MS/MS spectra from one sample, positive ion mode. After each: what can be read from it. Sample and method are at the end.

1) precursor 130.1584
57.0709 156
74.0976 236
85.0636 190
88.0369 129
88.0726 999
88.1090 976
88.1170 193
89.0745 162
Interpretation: Small ions: 74.0976 C4H12N+, 57.0709 C4H9+. RT 0.1 min.

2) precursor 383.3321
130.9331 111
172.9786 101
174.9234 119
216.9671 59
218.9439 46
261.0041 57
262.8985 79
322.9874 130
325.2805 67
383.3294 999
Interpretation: Unknown. RT 0.2 min.

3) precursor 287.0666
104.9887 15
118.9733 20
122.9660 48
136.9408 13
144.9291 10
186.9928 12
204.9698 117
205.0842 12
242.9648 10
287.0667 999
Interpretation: Reads as inorganic or metal-containing ion. RT 0.4 min.

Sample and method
Species: Homo sapiens
Method: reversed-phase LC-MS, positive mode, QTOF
Material: plasma
Clinical group: scleroderma with PAH
Treatment: rest
Project: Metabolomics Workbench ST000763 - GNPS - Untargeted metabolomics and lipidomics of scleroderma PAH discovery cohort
